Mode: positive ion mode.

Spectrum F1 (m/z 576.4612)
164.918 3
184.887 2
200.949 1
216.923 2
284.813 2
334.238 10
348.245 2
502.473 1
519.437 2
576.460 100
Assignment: The ion is C33H63NNaO5+. A better scan would help confirm this. tR 629 s.

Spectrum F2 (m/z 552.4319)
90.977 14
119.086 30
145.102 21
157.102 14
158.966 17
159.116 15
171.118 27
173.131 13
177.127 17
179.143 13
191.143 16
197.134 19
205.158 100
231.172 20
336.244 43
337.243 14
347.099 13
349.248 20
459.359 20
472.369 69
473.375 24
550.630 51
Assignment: Fragments with one fitting formula: 145.102 C11H13+, 119.086 C9H11+. tR 728 s.

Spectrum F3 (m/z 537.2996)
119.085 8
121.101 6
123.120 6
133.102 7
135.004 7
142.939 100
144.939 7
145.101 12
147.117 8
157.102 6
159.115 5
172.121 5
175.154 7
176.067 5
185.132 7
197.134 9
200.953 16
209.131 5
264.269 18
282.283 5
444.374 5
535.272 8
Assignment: Fragments with one fitting formula: 147.117 C11H15+, 145.101 C11H13+, 119.085 C9H11+. tR 672 s.

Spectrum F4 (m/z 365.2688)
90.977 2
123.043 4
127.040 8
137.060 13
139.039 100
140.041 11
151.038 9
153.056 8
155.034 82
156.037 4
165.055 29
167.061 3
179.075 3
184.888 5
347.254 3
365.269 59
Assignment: Tentatively 1-(2,4,6-trihydroxyphenyl)hexadecan-1-one, CCCCCCCCCCCCCCCC(=O)c1c(O)cc(O)cc1O or a related isomer (C22H36O4, [M+H]+). Class: Organooxygen compounds. Confidence 0.53. tR 521 s.
Peaks:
- m/z 127.040 C6H7O3+
- m/z 137.060 C8H9O2+
- m/z 139.039 C7H7O3+
- m/z 155.034 C7H7O4+
- m/z 165.055 C9H9O3+
- m/z 365.269 C22H37O4+ (precursor)
Candidates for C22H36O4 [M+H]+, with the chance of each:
- 1-(2,4,6-trihydroxyphenyl)hexadecan-1-one, CCCCCCCCCCCCCCCC(=O)c1c(O)cc(O)cc1O, p=0.33
- 1-(2,3,4-trihydroxyphenyl)hexadecan-1-one, CCCCCCCCCCCCCCCC(=O)c1ccc(O)c(O)c1O, p=0.19
- something else, p=0.48

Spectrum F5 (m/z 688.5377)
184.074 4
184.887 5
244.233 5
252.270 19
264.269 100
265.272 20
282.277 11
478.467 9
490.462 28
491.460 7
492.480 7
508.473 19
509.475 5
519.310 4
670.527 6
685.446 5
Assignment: Tentatively the lipid HexCer 32:1;O3 (C38H73NO9, [M+H]+). Confidence 0.67. tR 545 s.
Peaks:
- m/z 264.269 C18H34N+
- m/z 490.462 C32H60NO2+ (C6H14O7 lost)
- m/z 492.480 C32H62NO2+ (C6H12O7 lost)
- m/z 508.473 C32H62NO3+ (C6H12O6 lost)
- m/z 670.527 C38H72NO8+ (H2O lost)

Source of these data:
Sample origin: Kyphosus hawaiiensis
Acquired on: maXis
Preparation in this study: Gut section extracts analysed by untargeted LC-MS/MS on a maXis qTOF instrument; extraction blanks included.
Material: hindgut
Treatment: wild diet
Setting: wild-caught
Dataset: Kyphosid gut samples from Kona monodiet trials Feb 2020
Keywords: fish, seaweed, digestion, metabolomics
